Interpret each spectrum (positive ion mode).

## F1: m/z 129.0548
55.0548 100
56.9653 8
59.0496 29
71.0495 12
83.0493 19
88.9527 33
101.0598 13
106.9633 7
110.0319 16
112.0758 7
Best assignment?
Ion formula C6H9O3+; adduct and structure open. This scan alone may not settle the call. Confidence 0.98. RT 1.2 min.
Peak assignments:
101.0598 C5H9O2+
83.0493 C5H7O+
71.0495 C4H7O+
59.0496 C3H7O+
55.0548 C4H7+
Possible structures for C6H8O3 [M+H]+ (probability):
4-methoxy-2-methyl-2H-furan-5-one, COC1=CC(C)OC1=O: 0.07
COC1=C(C)OCC1=O (in silico): 0.05
none of these: 0.88

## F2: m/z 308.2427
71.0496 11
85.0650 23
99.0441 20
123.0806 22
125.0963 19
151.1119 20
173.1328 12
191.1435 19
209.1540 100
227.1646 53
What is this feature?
Ion C15H34NO5+, likely [M+NH4]+ of C15H30O5; structure open. Confidence 0.77. RT 1.5 min.
Peak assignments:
227.1646 C13H23O3+
209.1540 C13H21O2+
191.1435 C13H19O+
151.1119 C10H15O+
125.0963 C8H13O+
123.0806 C8H11O+
99.0441 C5H7O2+
85.0650 C5H9O+
71.0496 C4H7O+

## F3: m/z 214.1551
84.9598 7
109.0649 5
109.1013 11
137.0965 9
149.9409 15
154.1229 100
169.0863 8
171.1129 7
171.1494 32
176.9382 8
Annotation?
Tentative composition C10H20N3O2+. Confidence 0.82. RT 1.4 min.
Peak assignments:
171.1494 C9H19N2O+
171.1129 C8H15N2O2+
154.1229 C9H16NO+
137.0965 C9H13O+
109.1013 C8H13+
109.0649 C7H9O+
Possible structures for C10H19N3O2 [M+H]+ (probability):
2-[1-(aminomethyl)cyclohexyl]-N-carbamoylacetamide, NCC1(CC(=O)NC(N)=O)CCCCC1: 0.12
6-[(4S,5R)-5-methyl-2-oxoimidazolidin-4-yl]hexanamide, CC1NC(=O)NC1CCCCCC(N)=O: 0.07
none of these: 0.81

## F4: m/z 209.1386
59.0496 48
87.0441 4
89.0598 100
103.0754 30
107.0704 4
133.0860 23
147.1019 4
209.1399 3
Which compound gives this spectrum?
Likely COCCOCCOCCOCCO (C9H20O5, [M+H]+). Likely class: Organooxygen compounds. Confidence 0.82. RT 1.1 min.
Peak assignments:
209.1399 C9H21O5+ (precursor)
133.0860 C6H13O3+
107.0704 C4H11O3+ (piece *OCCOCCO)
103.0754 C5H11O2+ (piece *CCOCCOC)
89.0598 C4H9O2+
59.0496 C3H7O+
Possible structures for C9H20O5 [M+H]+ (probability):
COCCOCCOCCOCCO: 0.82
none of these: 0.18

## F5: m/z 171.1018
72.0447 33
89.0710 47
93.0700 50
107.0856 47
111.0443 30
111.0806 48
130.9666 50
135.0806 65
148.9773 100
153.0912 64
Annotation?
Ion C9H15O3+, likely [M+H]+ of C9H14O3; structure open. Confidence 0.78. RT 1.4 min.
Peak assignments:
153.0912 C9H13O2+
135.0806 C9H11O+
111.0806 C7H11O+
111.0443 C6H7O2+
107.0856 C8H11+
93.0700 C7H9+

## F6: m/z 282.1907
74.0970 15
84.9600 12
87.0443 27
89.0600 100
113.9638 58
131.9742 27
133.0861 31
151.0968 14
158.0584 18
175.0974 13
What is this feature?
Tentative composition C12H28NO6+. Confidence 0.71. RT 1.3 min.
Peak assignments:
151.0968 C6H15O4+
133.0861 C6H13O3+
89.0600 C4H9O2+
87.0443 C4H7O2+
74.0970 C4H12N+
Possible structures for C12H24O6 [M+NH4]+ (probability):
18-Crown-6, C1COCCOCCOCCOCCOCCO1: 0.30
none of these: 0.70

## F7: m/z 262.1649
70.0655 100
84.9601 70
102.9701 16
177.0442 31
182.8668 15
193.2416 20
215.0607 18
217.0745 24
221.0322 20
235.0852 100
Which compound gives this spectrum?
Ion formula C12H24NO5+; adduct and structure open. This scan alone may not settle the call. RT 1.1 min.

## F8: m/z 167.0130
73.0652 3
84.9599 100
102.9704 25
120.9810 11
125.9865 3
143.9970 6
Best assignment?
Reads as inorganic or metal-containing ion. Confidence 0.80. RT 1.5 min.

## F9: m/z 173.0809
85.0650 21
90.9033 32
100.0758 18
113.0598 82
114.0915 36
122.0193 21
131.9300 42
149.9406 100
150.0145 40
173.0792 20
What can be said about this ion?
Ion C8H13O4+, likely [M+H]+ of C8H12O4; structure open. Much of the strong signal is not assigned to this ion. RT 1.3 min.

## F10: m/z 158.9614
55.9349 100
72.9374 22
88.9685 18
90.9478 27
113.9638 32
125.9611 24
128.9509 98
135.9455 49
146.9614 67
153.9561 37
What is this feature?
Reads as inorganic or metal-containing ion. Confidence 0.80. RT 1.5 min.

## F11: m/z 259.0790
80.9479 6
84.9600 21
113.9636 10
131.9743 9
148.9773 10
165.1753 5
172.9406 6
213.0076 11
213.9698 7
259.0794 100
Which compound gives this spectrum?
Tentative composition C9H16NaO7+. This ion alone may not settle the call. RT 1.2 min.

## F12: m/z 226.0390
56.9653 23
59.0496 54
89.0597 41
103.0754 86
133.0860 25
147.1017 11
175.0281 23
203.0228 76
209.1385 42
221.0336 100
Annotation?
Reads as metal adduct ion. This scan alone may not settle the call. Confidence 0.72. RT 1.2 min.

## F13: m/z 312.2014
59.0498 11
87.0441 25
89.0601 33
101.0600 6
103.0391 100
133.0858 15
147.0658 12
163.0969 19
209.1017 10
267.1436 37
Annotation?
Ion C13H30NO7+, likely [M+NH4]+ of C13H26O7; structure open. This scan alone may not settle the call. Confidence 0.82. RT 1.6 min.
Peak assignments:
267.1436 C11H23O7+
209.1017 C8H17O6+
163.0969 C7H15O4+
147.0658 C6H11O4+
133.0858 C6H13O3+
103.0391 C4H7O3+
101.0600 C5H9O2+
89.0601 C4H9O2+
87.0441 C4H7O2+
59.0498 C3H7O+
Possible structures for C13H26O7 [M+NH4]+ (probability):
CCOC(=O)CCOCCOCCOCCOCCO: 0.11
CC(=O)COCCOCCOCCOCCOCCO: 0.10
CCC(=O)OCCOCCOCCOCCOCCO (in silico): 0.07
OCCOCCOCCOCCOCCOCC1CO1: 0.06
O=CCCOCCOCCOCCOCCOCCO (in silico): 0.03
none of these: 0.63

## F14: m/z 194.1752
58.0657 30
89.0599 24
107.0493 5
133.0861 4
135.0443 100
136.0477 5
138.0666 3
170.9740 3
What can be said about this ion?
Formula: undetermined. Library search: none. RT 1.5 min.

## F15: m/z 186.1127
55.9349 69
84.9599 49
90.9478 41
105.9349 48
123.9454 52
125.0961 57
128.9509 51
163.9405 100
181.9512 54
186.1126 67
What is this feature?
Tentative composition C9H16NO3+. This scan alone may not settle the call. Much of the strong signal is not assigned to this ion. RT 1.4 min.

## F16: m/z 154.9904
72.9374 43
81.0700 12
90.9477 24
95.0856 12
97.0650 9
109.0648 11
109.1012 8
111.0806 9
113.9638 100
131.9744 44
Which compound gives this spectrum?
Probably not a sample metabolite as such: iron adduct ion, FeC4H7N2O+. Confidence 0.96. RT 1.4 min.

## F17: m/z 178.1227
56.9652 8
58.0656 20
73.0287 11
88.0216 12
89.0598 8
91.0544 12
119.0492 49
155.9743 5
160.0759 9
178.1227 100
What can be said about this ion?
Ion formula C11H16NO+; adduct and structure open. This scan alone may not settle the call. Confidence 0.98. RT 1.5 min.
Peak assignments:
178.1227 C11H16NO+ (precursor)
119.0492 C8H7O+
91.0544 C7H7+
58.0656 C3H8N+
Possible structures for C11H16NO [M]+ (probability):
trimethyl(phenacyl)azanium, C[N+](C)(C)CC(=O)c1ccccc1: 0.36
(2-formylphenyl)methyl-trimethylazanium, C[N+](C)(C)Cc1ccccc1C=O: 0.13
(3-formylphenyl)methyl-trimethylazanium, C[N+](C)(C)Cc1cccc(C=O)c1: 0.09
(4-formylphenyl)methyl-trimethylazanium, C[N+](C)(C)Cc1ccc(C=O)cc1: 0.03
none of these: 0.39

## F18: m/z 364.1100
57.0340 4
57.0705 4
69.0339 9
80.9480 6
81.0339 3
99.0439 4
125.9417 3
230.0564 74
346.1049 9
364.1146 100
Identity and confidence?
By mass alone: 57.0705 C4H9+, 57.0340 C3H5O+. Formula candidates: C17H16F2N3O4+ (67% of fragment height). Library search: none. RT 1.5 min.

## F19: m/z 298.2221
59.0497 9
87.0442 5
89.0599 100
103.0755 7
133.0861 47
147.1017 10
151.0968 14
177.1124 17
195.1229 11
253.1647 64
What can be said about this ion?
Tentative composition C13H32NO6+. Confidence 0.61. RT 1.6 min.
Peak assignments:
253.1647 C11H25O6+
195.1229 C8H19O5+
151.0968 C6H15O4+
147.1017 C7H15O3+
133.0861 C6H13O3+
103.0755 C5H11O2+
89.0599 C4H9O2+
87.0442 C4H7O2+
59.0497 C3H7O+

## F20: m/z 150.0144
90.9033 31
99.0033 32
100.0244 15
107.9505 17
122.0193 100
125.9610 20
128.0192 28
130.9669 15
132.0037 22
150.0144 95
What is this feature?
Mass differences fit H2O to 132.0037, CO to 122.0193. Formula: undetermined. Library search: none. RT 1.2 min.

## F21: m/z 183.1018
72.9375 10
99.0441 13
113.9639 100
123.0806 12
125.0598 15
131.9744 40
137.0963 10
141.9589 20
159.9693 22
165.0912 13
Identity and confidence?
Reads as inorganic or metal-containing ion. Confidence 0.80. RT 1.4 min.

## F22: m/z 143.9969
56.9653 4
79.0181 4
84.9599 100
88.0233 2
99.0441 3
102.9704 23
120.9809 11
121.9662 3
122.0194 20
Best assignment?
Reads as inorganic or metal-containing ion. Confidence 0.80. RT 1.4 min.

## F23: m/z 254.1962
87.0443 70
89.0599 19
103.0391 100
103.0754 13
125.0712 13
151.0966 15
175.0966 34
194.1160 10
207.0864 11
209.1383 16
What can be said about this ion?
Tentative composition C11H28NO5+. Confidence 0.55. RT 1.4 min.
Peak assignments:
209.1383 C9H21O5+
151.0966 C6H15O4+
103.0754 C5H11O2+
103.0391 C4H7O3+
89.0599 C4H9O2+
87.0443 C4H7O2+

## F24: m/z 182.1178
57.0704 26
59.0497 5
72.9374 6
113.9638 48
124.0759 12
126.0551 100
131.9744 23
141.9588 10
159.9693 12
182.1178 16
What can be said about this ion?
Ion C10H16NO2+, likely [M+H]+ of C10H15NO2; structure open. Confidence 0.85. RT 1.6 min.
Peak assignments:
182.1178 C10H16NO2+ (precursor)
126.0551 C6H8NO2+
124.0759 C7H10NO+
59.0497 C3H7O+
57.0704 C4H9+

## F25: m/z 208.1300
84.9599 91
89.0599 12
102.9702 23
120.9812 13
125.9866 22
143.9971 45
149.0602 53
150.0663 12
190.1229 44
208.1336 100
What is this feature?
By mass alone: 89.0599 C4H9O2+. Formula: undetermined. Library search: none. RT 1.5 min.

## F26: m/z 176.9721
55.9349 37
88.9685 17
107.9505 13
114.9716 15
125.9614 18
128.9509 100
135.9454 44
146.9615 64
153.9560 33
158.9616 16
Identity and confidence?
Reads as inorganic or metal-containing ion. Confidence 0.80. RT 1.2 min.

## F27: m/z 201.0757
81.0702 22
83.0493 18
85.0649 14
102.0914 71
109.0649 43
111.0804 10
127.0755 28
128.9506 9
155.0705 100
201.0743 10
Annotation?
Tentative composition C9H13O5+. Confidence 0.63. RT 1.4 min.
Peak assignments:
201.0743 C9H13O5+ (precursor)
155.0705 C8H11O3+
127.0755 C7H11O2+
111.0804 C7H11O+
109.0649 C7H9O+
85.0649 C5H9O+
83.0493 C5H7O+
81.0702 C6H9+

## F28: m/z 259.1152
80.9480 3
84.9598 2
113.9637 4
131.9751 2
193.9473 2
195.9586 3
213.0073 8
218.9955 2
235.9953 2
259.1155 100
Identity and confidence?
Ion formula C10H20NaO6+; adduct and structure open. This ion alone may not settle the call. RT 1.3 min.

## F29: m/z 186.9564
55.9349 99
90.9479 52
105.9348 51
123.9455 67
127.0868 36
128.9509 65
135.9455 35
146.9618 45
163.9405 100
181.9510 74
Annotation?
Reads as inorganic or metal-containing ion. Confidence 0.80. RT 1.3 min.

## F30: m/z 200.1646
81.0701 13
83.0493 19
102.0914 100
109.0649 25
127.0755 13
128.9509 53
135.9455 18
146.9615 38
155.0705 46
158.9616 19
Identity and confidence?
Ion formula C11H22NO2+; adduct and structure open. Much of the strong signal is not assigned to this ion. RT 1.3 min.

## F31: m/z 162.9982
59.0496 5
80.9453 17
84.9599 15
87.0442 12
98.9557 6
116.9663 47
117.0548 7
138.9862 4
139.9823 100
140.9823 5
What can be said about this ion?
Reads as inorganic or metal-containing ion. Confidence 0.80. RT 1.3 min.

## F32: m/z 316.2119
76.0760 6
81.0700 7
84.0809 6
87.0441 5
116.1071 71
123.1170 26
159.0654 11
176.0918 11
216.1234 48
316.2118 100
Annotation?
[M+H]+ of C16H29NO5; best candidate, uncertain: COC(=O)CCC(=O)OCCN1C(C)(C)CC(O)CC1(C)C. Confidence 0.65. RT 1.5 min.
Peak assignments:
316.2118 C16H30NO5+ (precursor)
216.1234 C10H18NO4+
176.0918 C7H14NO4+
159.0654 C7H11O4+
123.1170 C9H15+
116.1071 C6H14NO+
87.0441 C4H7O2+
84.0809 C5H10N+
81.0700 C6H9+
76.0760 C3H10NO+
Possible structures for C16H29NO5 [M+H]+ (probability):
COC(=O)CCC(=O)OCCN1C(C)(C)CC(O)CC1(C)C: 0.65
C=C(CC(=O)OC)OOCCN1C(C)(C)CC(O)CC1(C)C: 0.07
COC(=O)CCC(=O)OCCN1C(C)(C)CCC(O)C1(C)C: 0.03
none of these: 0.25

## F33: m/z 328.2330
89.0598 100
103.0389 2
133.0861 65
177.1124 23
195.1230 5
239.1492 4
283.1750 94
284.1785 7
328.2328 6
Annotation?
[M+NH4]+ of C14H30O7; best candidate, uncertain: CCOCCOCCOCCOCCOCCOCCO. Likely class: Organooxygen compounds. Confidence 0.63. RT 1.5 min.
Peak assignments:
328.2328 C14H34NO7+ (precursor)
283.1750 C12H27O7+
195.1230 C8H19O5+
177.1124 C8H17O4+
133.0861 C6H13O3+
89.0598 C4H9O2+
Possible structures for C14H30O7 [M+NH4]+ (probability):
CCOCCOCCOCCOCCOCCOCCO: 0.63
none of these: 0.37

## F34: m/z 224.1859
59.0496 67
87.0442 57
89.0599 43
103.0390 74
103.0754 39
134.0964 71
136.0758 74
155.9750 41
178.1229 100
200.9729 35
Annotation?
Tentative composition C10H26NO4+. This spectrum alone may not be enough to confirm it. RT 1.1 min.

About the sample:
Source given for the study: environmental samples
Instrument: Q Exactive
Preparation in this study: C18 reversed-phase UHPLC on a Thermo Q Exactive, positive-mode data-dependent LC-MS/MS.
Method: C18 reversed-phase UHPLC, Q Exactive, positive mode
Data set: EMP 500 Metabolomics
